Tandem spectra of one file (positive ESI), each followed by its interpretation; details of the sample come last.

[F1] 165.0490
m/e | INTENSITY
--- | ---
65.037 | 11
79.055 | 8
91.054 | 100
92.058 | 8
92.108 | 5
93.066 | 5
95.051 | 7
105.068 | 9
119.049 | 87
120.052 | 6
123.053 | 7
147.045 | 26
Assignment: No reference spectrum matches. Formula: undetermined. Small ions: 79.055 C6H7+. Retention time: 4.7 min.

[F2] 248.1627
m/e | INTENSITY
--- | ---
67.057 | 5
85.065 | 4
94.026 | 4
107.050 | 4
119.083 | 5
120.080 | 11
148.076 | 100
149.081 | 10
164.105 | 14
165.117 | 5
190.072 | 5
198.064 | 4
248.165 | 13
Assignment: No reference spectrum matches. Ranked ion formulas (unconfirmed): C15H22NO2+ 0.72. If right, neutral C15H21NO2, [M+H]+. Under C15H22NO2+: assigned ions: 148.076 C9H10NO+, 120.080 C8H10N+, 107.050 C7H7O+, 85.065 C5H9O+. Retention time: 5.2 min.

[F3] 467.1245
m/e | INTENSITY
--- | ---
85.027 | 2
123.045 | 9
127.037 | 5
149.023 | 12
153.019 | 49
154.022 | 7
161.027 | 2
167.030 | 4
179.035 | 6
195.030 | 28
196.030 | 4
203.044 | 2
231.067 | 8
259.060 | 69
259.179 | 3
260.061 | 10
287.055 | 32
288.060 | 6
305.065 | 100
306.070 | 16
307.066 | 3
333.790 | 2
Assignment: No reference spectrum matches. Ranked ion formulas (unconfirmed): C20H23N2O11+ 0.10. Retention time: 2.1 min.

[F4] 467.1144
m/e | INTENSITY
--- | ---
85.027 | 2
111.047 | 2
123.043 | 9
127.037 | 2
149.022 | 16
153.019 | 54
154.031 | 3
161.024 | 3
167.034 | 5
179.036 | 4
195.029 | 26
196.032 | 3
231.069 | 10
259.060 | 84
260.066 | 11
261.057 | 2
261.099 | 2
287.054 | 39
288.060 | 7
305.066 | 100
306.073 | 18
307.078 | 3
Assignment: [M+H]+ of C21H22O12; a weak lead is Helicioside B, O=C1c2c(OC3OC(CO)C(O)C(O)C3O)cc(O)cc2OC(c2ccc(O)c(O)c2)C1O or something close to it. Likely class: Flavonoids. (p = 0.51). Retention time: 2.1 min.
Assigned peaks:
- 123.043: C7H7O2+
- 149.022: C8H5O3+
- 153.019: C7H5O4+
- 167.034: C8H7O4+
- 179.036: C9H7O4+
- 195.029: C9H7O5+
- 259.060: C14H11O5+
- 287.054: C15H11O6+ loss of C6H12O6
- 305.066: C15H13O7+ loss of C6H10O5

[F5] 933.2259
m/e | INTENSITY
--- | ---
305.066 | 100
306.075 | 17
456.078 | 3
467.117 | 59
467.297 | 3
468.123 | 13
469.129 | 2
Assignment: [2M+H]+ of C21H22O12; probably Taxifolin 7-glucoside, O=C1c2c(O)cc(OC3OC(CO)C(O)C(O)C3O)cc2OC(c2ccc(O)c(O)c2)C1O or a near isomer. This ion alone may not settle the call. (p = 0.79). Retention time: 2.3 min.
Assigned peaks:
- 305.066: C15H13O7+

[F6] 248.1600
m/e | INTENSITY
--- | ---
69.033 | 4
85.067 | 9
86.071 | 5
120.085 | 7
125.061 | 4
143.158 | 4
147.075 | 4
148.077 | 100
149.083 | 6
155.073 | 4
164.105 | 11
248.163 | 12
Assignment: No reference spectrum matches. Ranked ion formulas (unconfirmed): C10H22N3O4+ 0.27. Retention time: 5.2 min.

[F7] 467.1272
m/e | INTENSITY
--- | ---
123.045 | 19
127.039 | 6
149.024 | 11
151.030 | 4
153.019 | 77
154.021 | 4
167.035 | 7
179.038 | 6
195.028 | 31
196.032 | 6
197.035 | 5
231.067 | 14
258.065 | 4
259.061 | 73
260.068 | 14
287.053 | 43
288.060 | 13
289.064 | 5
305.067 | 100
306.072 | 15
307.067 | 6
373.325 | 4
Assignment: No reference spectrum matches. Ranked ion formulas (unconfirmed): C20H23N2O11+ 0.18. Retention time: 2.0 min.

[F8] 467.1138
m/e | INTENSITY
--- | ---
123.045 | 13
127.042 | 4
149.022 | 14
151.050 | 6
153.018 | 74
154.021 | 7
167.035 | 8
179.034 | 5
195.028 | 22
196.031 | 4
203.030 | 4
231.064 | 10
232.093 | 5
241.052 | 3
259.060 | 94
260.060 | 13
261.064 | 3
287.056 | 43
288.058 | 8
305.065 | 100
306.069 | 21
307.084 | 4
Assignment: [M+H]+ of C21H22O12; a weak lead is Helicioside B, O=C1c2c(OC3OC(CO)C(O)C(O)C3O)cc(O)cc2OC(c2ccc(O)c(O)c2)C1O or something close to it. (p = 0.51). Retention time: 2.0 min.
Assigned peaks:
- 123.045: C7H7O2+
- 149.022: C8H5O3+
- 153.018: C7H5O4+
- 167.035: C8H7O4+
- 179.034: C9H7O4+
- 195.028: C9H7O5+
- 231.064: C13H11O4+
- 259.060: C14H11O5+
- 287.056: C15H11O6+ loss of C6H12O6
- 305.065: C15H13O7+ loss of C6H10O5

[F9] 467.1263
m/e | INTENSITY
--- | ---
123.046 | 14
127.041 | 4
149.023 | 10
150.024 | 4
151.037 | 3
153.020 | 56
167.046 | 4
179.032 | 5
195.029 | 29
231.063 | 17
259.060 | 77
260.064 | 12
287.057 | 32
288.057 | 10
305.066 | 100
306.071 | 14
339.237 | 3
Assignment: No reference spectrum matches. Ranked ion formulas (unconfirmed): C20H23N2O11+ 0.24. Retention time: 1.9 min.

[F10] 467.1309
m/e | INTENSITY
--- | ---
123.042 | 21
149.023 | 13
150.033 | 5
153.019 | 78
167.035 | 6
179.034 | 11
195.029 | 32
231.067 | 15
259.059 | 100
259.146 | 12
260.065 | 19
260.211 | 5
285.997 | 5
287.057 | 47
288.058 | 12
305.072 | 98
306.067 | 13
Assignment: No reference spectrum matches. Ranked ion formulas (unconfirmed): C20H23N2O11+ 0.09. Retention time: 1.8 min.

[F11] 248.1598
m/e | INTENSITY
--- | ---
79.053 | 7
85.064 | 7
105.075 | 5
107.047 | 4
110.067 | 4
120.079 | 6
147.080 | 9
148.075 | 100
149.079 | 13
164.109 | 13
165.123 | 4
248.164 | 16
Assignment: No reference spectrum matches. Ranked ion formulas (unconfirmed): C10H22N3O4+ 0.40. Retention time: 5.2 min.

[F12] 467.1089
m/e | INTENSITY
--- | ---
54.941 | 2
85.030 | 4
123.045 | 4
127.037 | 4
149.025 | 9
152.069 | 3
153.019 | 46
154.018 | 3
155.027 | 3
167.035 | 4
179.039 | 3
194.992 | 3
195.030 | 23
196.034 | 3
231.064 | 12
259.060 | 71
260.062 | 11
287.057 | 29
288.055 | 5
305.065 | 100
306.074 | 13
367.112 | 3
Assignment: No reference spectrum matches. Ranked ion formulas (unconfirmed): C20H23N2O9S+ 0.13. Retention time: 1.9 min.

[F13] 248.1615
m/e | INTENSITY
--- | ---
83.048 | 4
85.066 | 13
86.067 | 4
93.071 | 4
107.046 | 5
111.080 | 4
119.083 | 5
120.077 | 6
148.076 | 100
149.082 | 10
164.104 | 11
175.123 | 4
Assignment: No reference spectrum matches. Ranked ion formulas (unconfirmed): C15H22NO2+ 0.38. Retention time: 5.2 min.

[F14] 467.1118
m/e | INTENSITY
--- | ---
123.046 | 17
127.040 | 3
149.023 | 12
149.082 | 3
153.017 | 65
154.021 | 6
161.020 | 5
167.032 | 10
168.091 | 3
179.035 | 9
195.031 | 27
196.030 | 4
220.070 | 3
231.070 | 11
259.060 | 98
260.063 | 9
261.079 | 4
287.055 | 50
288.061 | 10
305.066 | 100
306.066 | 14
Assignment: [M+H]+ of C21H22O12; a weak lead is Helicioside B, O=C1c2c(OC3OC(CO)C(O)C(O)C3O)cc(O)cc2OC(c2ccc(O)c(O)c2)C1O or something close to it. Likely class: Flavonoids. (p = 0.51). Retention time: 2.0 min.
Assigned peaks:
- 123.046: C7H7O2+
- 149.023: C8H5O3+
- 153.017: C7H5O4+
- 179.035: C9H7O4+
- 195.031: C9H7O5+
- 231.070: C6H15O9+
- 259.060: C14H11O5+
- 287.055: C15H11O6+ loss of C6H12O6
- 305.066: C15H13O7+ loss of C6H10O5

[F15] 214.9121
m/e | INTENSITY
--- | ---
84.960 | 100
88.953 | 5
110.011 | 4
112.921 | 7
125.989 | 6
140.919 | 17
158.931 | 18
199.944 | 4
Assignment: Reads as inorganic or metal-containing ion. (p = 0.80). Retention time: 0.7 min.

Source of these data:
Source: Myoporum bateae
Acquired on: micrOTOF-Q II
Phylogenetic clade: ag
Material: leaf extract
Setting: southeastern temperate
Data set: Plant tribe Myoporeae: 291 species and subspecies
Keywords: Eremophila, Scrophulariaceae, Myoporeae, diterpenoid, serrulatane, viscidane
